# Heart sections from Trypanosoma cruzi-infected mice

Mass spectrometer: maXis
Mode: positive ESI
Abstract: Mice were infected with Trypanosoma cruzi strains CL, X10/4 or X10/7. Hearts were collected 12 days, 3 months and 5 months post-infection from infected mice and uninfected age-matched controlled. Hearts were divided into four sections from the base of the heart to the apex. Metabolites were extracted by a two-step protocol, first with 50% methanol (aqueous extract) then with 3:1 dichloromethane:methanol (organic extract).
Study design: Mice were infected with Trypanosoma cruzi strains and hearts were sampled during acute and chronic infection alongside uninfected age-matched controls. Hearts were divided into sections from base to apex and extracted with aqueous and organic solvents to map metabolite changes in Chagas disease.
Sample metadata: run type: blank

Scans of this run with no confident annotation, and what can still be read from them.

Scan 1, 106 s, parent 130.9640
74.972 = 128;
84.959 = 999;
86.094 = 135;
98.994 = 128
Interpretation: Reads as inorganic or metal-containing ion.

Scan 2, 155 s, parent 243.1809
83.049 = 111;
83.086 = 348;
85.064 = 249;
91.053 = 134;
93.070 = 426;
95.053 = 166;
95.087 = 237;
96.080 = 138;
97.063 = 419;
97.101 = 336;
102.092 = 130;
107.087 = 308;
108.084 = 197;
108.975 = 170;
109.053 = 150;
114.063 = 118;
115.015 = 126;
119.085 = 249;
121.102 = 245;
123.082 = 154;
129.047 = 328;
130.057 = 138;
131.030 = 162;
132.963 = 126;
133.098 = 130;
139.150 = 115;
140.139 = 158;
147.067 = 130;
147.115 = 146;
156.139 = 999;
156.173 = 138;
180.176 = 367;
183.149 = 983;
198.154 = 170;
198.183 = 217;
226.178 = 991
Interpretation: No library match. Formula: undetermined. Fragments with one fitting formula: 119.085 C9H11+, 96.080 C6H10N+, 91.053 C7H7+.

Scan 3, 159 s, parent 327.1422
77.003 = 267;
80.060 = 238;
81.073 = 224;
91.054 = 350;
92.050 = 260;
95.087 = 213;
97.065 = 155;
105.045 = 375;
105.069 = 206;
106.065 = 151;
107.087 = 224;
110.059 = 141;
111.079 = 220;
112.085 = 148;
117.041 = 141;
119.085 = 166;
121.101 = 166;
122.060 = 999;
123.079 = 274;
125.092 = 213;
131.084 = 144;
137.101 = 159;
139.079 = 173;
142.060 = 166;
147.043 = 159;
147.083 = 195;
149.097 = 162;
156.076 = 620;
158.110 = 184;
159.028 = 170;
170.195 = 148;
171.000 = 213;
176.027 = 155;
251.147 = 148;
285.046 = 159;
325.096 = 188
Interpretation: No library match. Formula: undetermined. Fragments with one fitting formula: 156.076 C6H10N3O2+, 142.060 C5H8N3O2+, 131.084 C10H11+, 122.060 C7H8NO+, 121.101 C9H13+, 119.085 C9H11+, 106.065 C7H8N+, 105.069 C8H9+, 105.045 C6H5N2+, 97.065 C6H9O+, 91.054 C7H7+.

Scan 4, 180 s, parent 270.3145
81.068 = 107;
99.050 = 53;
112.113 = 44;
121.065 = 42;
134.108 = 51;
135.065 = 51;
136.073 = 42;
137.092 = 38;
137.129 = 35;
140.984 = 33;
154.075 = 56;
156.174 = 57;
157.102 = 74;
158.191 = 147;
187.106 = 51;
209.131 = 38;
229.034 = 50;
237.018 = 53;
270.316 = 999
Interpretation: Best ion formula, uncertain: C18H40N+. This scan alone may not settle the call.

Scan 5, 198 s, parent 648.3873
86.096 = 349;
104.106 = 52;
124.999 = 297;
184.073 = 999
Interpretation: C32H59NO10P+; most likely C32H58NO10P as [M+H]+. No structure assigned. Likely class: Glycerophospholipids.
Fragment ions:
  m/z 104.106 C5H14NO+
  m/z 86.096 C5H12N+

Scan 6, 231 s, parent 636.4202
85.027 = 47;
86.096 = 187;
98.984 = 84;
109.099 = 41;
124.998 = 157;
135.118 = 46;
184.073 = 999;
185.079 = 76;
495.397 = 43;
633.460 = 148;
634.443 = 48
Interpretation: A weak lead: PC 24:1;O, C32H62NO9P, [M+H]+.
Fragment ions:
  m/z 185.079 C9H13O4+
  m/z 98.984 H4O4P+
  m/z 86.096 C5H12N+

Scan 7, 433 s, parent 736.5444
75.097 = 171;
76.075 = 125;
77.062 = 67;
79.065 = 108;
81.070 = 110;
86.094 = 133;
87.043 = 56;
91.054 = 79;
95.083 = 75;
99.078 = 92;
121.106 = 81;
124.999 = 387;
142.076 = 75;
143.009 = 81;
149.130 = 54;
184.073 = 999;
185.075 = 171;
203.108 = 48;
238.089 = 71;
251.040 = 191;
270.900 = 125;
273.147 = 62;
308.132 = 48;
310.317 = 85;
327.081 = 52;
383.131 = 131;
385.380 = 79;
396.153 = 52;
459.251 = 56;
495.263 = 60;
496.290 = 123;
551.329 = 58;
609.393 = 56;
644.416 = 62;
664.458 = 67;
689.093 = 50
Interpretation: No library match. Formula: undetermined. Fragments with one fitting formula: 91.054 C7H7+, 87.043 C4H7O2+, 81.070 C6H9+, 76.075 C3H10NO+.
